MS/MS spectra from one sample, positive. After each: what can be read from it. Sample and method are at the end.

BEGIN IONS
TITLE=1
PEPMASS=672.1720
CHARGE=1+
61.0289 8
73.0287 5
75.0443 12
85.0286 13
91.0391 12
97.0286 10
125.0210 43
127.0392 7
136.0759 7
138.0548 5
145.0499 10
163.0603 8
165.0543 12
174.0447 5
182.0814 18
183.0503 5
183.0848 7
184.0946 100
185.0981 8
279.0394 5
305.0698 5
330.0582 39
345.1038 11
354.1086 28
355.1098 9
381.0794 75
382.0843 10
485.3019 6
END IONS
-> By mass alone: 91.0391 C3H7O3+, 85.0286 C4H5O2+, 75.0443 C3H7O2+, 73.0287 C3H5O2+, 61.0289 C2H5O2+. Retention 18 s.

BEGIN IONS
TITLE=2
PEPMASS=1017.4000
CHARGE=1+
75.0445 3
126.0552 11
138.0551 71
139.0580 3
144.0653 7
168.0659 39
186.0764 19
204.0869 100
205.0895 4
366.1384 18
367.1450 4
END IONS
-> Best ion formula, uncertain: C38H69N2O29+. This ion alone may not settle the call. Retention 22 s.
Peak formulas, by exact mass: m/z 126.0552 C6H8NO2+; m/z 138.0551 C7H8NO2+; m/z 144.0653 C6H10NO3+; m/z 168.0659 C8H10NO3+; m/z 186.0764 C8H12NO4+; m/z 204.0869 C8H14NO5+; m/z 366.1384 C14H24NO10+

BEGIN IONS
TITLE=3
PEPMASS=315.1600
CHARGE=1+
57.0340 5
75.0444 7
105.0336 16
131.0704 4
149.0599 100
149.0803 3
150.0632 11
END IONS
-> Best ion formula, uncertain: C19H23O4+. Retention 25 s.
Peak formulas, by exact mass: m/z 57.0340 C3H5O+; m/z 75.0444 C3H7O2+; m/z 105.0336 C7H5O+; m/z 149.0599 C9H9O2+ (C10H14O2 lost)

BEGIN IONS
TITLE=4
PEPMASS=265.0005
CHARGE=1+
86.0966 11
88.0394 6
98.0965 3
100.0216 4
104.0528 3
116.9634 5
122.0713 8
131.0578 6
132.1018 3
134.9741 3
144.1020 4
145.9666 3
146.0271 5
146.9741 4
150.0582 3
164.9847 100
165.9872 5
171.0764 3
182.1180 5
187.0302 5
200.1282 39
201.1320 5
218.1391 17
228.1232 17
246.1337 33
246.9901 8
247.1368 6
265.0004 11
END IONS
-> No confident match or formula. Retention 26 s.

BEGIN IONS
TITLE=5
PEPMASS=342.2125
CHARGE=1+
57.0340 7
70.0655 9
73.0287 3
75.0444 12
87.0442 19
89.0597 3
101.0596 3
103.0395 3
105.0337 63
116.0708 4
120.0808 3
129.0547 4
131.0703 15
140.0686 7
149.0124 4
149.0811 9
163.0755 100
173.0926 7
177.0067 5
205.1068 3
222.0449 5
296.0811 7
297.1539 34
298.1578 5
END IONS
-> Best ion formula, uncertain: C14H32NO8+. Retention 31 s.
Peak formulas, by exact mass: m/z 57.0340 C3H5O+; m/z 70.0655 C4H8N+; m/z 75.0444 C3H7O2+; m/z 87.0442 C4H7O2+; m/z 105.0337 C7H5O+; m/z 129.0547 C6H9O3+; m/z 131.0703 C6H11O3+; m/z 149.0811 C6H13O4+ (C8H19NO4 lost); m/z 163.0755 C10H11O2+ (C4H21NO6 lost); m/z 297.1539 C12H25O8+ (C2H7N lost)

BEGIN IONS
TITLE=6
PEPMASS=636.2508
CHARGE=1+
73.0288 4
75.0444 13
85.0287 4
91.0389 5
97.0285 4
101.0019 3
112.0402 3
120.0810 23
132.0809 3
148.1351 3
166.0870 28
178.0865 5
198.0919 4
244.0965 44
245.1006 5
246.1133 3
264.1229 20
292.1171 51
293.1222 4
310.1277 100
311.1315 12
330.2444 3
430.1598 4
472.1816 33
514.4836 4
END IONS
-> Likely formula C27H41NO16 ([M+H]+, ion C27H42NO16+). Retention 33 s.
Peak formulas, by exact mass: m/z 75.0444 C3H7O2+; m/z 91.0389 C3H7O3+; m/z 120.0810 C8H10N+; m/z 166.0870 C9H12NO2+; m/z 178.0865 C10H12NO2+; m/z 198.0919 C13H12NO+; m/z 244.0965 C14H14NO3+; m/z 264.1229 C14H18NO4+; m/z 292.1171 C15H18NO5+; m/z 310.1277 C15H20NO6+; m/z 472.1816 C21H30NO11+ (C6H12O5 lost)

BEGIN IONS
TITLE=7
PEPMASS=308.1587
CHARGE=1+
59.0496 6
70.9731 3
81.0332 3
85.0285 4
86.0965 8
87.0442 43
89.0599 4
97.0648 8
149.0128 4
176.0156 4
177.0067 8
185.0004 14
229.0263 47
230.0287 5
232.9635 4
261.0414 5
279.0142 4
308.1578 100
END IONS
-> Best ion formula, uncertain: C13H23N3NaO4+. This ion alone may not settle the call. Retention 35 s.

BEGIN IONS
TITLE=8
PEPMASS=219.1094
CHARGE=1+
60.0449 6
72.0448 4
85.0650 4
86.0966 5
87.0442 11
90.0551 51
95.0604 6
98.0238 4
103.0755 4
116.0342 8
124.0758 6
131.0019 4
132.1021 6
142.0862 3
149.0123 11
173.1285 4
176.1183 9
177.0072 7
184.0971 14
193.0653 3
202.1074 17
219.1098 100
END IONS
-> By mass alone: 116.0342 C4H6NO3+, 98.0238 C4H4NO2+, 95.0604 C5H7N2+, 90.0551 C3H8NO2+, 87.0442 C4H7O2+, 86.0966 C5H12N+, 72.0448 C3H6NO+, 60.0449 C2H6NO+. Retention 37 s.

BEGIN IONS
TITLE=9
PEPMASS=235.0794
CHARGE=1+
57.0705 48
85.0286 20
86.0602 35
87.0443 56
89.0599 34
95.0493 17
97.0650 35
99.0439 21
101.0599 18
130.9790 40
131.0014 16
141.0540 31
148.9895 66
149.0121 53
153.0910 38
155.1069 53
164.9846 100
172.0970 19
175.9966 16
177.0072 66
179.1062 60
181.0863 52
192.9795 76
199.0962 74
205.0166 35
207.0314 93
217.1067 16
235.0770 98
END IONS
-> Best ion formula, uncertain: C8H12N4NaO3+. This ion alone may not settle the call. Retention 46 s.

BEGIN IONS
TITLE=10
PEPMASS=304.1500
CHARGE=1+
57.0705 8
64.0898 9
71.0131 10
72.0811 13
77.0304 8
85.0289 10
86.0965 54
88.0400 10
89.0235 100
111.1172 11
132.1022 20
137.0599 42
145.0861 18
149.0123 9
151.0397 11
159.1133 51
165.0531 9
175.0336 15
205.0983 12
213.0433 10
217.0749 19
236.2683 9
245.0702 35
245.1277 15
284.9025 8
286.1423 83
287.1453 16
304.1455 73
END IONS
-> Best ion formula, uncertain: C12H22N3O6+. Retention 61 s.
Peak formulas, by exact mass: m/z 57.0705 C4H9+; m/z 71.0131 C3H3O2+; m/z 72.0811 C4H10N+; m/z 85.0289 C4H5O2+; m/z 86.0965 C5H12N+; m/z 88.0400 C3H6NO2+; m/z 89.0235 C3H5O3+; m/z 111.1172 C8H15+ (C4H7N3O6 lost); m/z 132.1022 C6H14NO2+ (C6H8N2O4 lost); m/z 137.0599 C8H9O2+ (C4H13N3O4 lost); m/z 145.0861 C7H13O3+ (C5H9N3O3 lost); m/z 151.0397 C8H7O3+ (C4H15N3O3 lost); m/z 159.1133 C7H15N2O2+ (C5H7NO4 lost); m/z 205.0983 C11H13N2O2+ (CH9NO4 lost); m/z 217.0749 C12H11NO3+•

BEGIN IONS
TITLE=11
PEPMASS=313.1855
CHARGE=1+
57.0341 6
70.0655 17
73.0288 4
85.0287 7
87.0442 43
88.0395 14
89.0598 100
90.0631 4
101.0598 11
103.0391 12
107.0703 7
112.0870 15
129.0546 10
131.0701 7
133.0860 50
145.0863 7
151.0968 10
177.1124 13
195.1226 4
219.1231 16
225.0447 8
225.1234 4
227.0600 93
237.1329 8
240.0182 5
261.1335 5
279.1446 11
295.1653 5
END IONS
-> By mass alone: 145.0863 C7H13O3+, 107.0703 C4H11O3+, 103.0391 C4H7O3+, 89.0598 C4H9O2+, 88.0395 C3H6NO2+, 87.0442 C4H7O2+, 85.0287 C4H5O2+, 70.0655 C4H8N+, 57.0341 C3H5O+. Often a marker: 89.0598 (polyethylene glycol unit), 70.0655 (proline immonium); isomers are possible. Retention 88 s.

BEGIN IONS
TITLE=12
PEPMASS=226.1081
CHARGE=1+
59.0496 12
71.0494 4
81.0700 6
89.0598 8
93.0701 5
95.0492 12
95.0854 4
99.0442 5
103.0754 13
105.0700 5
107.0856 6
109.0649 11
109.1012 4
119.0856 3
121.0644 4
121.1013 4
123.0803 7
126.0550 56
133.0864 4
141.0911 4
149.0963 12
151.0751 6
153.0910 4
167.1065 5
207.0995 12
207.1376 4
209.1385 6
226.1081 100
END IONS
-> Likely formula C11H15NO4 ([M+H]+, ion C11H16NO4+). This scan alone may not settle the call. Retention 90 s.
Peak formulas, by exact mass: m/z 59.0496 C3H7O+ (C8H9NO3 lost); m/z 71.0494 C4H7O+ (C7H9NO3 lost); m/z 81.0700 C6H9+ (C5H7NO4 lost); m/z 89.0598 C4H9O2+ (C7H7NO2 lost); m/z 93.0701 C7H9+ (C4H7NO4 lost); m/z 95.0492 C6H7O+ (C5H9NO3 lost); m/z 95.0854 C7H11+ (C4H5NO4 lost); m/z 99.0442 C5H7O2+ (C6H9NO2 lost); m/z 103.0754 C5H11O2+ (C6H5NO2 lost); m/z 105.0700 C8H9+ (C3H7NO4 lost); m/z 107.0856 C8H11+ (C3H5NO4 lost); m/z 109.0649 C7H9O+ (C4H7NO3 lost); m/z 109.1012 C8H13+ (C3H3NO4 lost); m/z 119.0856 C9H11+ (C2H5NO4 lost); m/z 121.0644 C8H9O+ (C3H7NO3 lost); m/z 121.1013 C9H13+ (C2H3NO4 lost); m/z 123.0803 C8H11O+ (C3H5NO3 lost); m/z 126.0550 C6H8NO2+ (C5H8O2 lost); m/z 141.0911 C8H13O2+ (C3H3NO2 lost); m/z 149.0963 C10H13O+ (CH3NO3 lost); m/z 151.0751 C9H11O2+ (C2H5NO2 lost); m/z 153.0910 C9H13O2+ (C2H3NO2 lost); m/z 167.1065 C10H15O2+ (CHNO2 lost); m/z 226.1081 C11H16NO4+ (precursor)

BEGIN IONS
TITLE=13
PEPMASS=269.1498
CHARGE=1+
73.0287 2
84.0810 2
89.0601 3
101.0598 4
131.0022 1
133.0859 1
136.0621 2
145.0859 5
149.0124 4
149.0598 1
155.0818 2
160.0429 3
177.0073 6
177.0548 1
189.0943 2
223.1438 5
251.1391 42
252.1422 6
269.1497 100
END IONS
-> Best ion formula, uncertain: C13H21N2O4+. Retention 91 s.
Ranked candidates for C13H20N2O4 [M+H]+: CC12CNCC(C)(CN(C(=O)CCC(=O)O)C1)C2=O 12%; not listed 88%
Peak formulas, by exact mass: m/z 73.0287 C3H5O2+ (C10H16N2O2 lost); m/z 84.0810 C5H10N+ (C8H11NO4 lost); m/z 89.0601 C4H9O2+ (C9H12N2O2 lost); m/z 101.0598 C5H9O2+ (C8H12N2O2 lost); m/z 145.0859 C7H13O3+ (C6H8N2O lost); m/z 155.0818 C7H11N2O2+ (C6H10O2 lost); m/z 223.1438 C12H19N2O2+ (CH2O2 lost); m/z 251.1391 C13H19N2O3+ (H2O lost); m/z 269.1497 C13H21N2O4+ (precursor)

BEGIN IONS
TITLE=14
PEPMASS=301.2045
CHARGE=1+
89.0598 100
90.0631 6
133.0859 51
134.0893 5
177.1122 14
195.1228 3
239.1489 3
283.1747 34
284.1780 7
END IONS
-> Tentatively Hexaethylene glycol, OCCOCCOCCOCCOCCOCCO (C12H26O7, [M+NH4]+). The selected precursor is its M+1 isotope peak. Retention 94 s.

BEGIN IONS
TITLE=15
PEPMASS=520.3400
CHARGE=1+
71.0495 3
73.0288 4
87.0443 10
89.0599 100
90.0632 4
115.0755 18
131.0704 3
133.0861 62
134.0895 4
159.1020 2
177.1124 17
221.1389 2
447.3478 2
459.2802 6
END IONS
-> Candidate ion formulas, none certain: C26H51NO7P+ 0.36. By mass alone: 89.0599 C4H9O2+, 87.0443 C4H7O2+. Often a marker: 89.0599 (polyethylene glycol unit); isomers are possible. Retention 119 s.

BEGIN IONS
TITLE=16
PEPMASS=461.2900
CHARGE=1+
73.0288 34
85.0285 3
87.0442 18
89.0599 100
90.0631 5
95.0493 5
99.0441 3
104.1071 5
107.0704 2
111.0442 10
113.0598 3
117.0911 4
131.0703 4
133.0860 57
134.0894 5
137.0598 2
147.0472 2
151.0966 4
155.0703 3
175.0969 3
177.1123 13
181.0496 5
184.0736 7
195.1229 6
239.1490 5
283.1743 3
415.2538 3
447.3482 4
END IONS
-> Candidate ion formulas, none certain: C27H41O6+ 0.45. By mass alone: 104.1071 C5H14NO+, 89.0599 C4H9O2+, 87.0442 C4H7O2+, 73.0288 C3H5O2+. Often a marker: 89.0599 (polyethylene glycol unit); isomers are possible. Retention 126 s.

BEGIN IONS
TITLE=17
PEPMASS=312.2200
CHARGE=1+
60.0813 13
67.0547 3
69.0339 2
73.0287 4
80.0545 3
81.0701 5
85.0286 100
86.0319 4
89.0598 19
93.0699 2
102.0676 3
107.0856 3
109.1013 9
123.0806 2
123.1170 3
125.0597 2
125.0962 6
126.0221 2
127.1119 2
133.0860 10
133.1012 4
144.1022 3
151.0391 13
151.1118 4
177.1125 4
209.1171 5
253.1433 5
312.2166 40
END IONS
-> By mass alone: 109.1013 C8H13+, 89.0598 C4H9O2+, 85.0286 C4H5O2+, 60.0813 C3H10N+. Often a marker: 89.0598 (polyethylene glycol unit), 85.0286 (the acylcarnitine marker); isomers are possible. Retention 129 s.

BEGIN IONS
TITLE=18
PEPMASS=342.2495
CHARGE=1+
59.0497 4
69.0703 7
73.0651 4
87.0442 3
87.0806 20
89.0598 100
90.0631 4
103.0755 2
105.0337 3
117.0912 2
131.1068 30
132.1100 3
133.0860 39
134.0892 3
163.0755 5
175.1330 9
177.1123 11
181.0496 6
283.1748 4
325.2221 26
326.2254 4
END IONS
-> Tentatively CCCOCCOCCOCCOCCOCCOCCO (C15H32O7, [M+NH4]+). Class: Organooxygen compounds. Retention 140 s.
Ranked candidates for C15H32O7 [M+NH4]+: CCCOCCOCCOCCOCCOCCOCCO 63%; not listed 37%
Peak formulas, by exact mass: m/z 59.0497 C3H7O+; m/z 69.0703 C5H9+; m/z 87.0806 C5H11O+; m/z 89.0598 C4H9O2+; m/z 131.1068 C7H15O2+; m/z 163.0755 C10H11O2+ (C5H25NO5 lost); m/z 175.1330 C9H19O3+ (C6H17NO4 lost); m/z 177.1123 C8H17O4+ (C7H19NO3 lost); m/z 325.2221 C15H33O7+ (NH3 lost)

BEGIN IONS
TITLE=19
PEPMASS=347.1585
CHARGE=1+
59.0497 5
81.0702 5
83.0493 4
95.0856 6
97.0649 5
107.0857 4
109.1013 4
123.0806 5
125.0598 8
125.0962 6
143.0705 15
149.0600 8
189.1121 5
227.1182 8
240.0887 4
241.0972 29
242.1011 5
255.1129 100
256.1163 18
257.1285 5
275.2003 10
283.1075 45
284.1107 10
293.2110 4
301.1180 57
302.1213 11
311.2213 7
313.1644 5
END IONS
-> Neutral losses: C2H6O to 301.1180. By mass alone: 95.0856 C7H11+. Retention 161 s.

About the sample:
Species: Homo sapiens
MS platform: Q Exactive
Study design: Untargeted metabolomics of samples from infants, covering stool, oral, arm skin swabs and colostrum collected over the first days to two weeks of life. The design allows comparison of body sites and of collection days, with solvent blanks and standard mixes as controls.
Extract: ethanol-water (9:1)
Material: feces
Method: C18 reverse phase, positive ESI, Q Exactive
Time: day 6
